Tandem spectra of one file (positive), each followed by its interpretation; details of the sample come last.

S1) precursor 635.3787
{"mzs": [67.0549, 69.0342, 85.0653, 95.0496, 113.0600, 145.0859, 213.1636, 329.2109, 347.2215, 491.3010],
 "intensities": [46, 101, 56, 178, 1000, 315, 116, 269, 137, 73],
 "label": ["C5H7+", "C4H5O+", "C5H9O+", "C6H7O+", "C6H9O2+", "C7H13O3+", "C16H21+", "C21H29O3+", "C21H31O4+", "C28H43O7+"]}
What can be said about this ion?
Tentatively COC1CC(OC2C(C)OC(OC3CCC4(C)C(=CCC5C4CCC46C(=O)OC(C)C4CCC56O)C3)CC2OC)OC(C)C1O or a related isomer (C35H54O10, [M+H]+). Likely class: Steroids and steroid derivatives. RT 434 s.
Structure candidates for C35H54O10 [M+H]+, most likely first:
0.48 COC1CC(OC2C(C)OC(OC3CCC4(C)C(=CCC5C4CCC46C(=O)OC(C)C4CCC56O)C3)CC2OC)OC(C)C1O
0.52 not listed

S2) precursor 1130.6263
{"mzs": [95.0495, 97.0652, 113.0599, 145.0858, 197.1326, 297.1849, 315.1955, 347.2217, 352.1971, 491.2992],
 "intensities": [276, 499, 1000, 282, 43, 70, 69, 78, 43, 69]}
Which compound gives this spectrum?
By mass alone: 113.0599 C6H9O2+, 97.0652 C6H9O+, 95.0495 C6H7O+. RT 436 s.

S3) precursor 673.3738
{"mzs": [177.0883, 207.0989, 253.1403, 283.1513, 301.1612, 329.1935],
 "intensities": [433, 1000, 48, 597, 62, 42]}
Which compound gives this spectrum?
Formula candidates: C32H58NaO13+ (88% of fragment height). RT 462 s.

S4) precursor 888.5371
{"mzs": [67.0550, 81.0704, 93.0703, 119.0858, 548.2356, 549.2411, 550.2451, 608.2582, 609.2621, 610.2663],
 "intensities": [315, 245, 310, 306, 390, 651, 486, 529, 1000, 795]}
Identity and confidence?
By mass alone: 119.0858 C9H11+, 93.0703 C7H9+, 81.0704 C6H9+, 67.0550 C5H7+. RT 466 s.

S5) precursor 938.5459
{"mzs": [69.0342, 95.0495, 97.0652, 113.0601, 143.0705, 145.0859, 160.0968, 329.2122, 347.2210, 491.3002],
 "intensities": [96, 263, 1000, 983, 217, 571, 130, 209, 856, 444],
 "label": ["C4H5O+", "C6H7O+", "C6H9O+", "C6H9O2+", "C7H11O3+", "C7H13O3+", "C7H14NO3+", "C21H29O3+", "C21H31O4+", "C28H43O7+"]}
Which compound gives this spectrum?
Ion C49H80NO16+, likely [M+NH4]+ of C49H76O16; structure open. RT 488 s.
Structure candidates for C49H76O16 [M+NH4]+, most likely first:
0.12 COC1=CC(C)OC(OC2CCC3(C)C(=CCC4C3CCC3(C)C4CCC3(O)C(C)OC3CC4OCC5(CC(OC)C(OC6CC(OC)C(O)C(C)O6)C(C)O5)OOC4C(C)O3)C2)C1=O
0.04 COC1=CC(C)OC(OC2CCC3(C)C(=CCC4C3CCC3(C)C4CCC3(O)C(C)OC3CC4OCOC5(CC(OC)C(OC6CC(OC)C(O)C(C)O6)C(C)O5)OC4C(C)O3)C2)C1=O
0.84 not listed

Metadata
Species: Pachypodium horombense
Acquired on: Orbitrap Fusion
Material: leaf
Setting: botanical garden, adult live plants
Title: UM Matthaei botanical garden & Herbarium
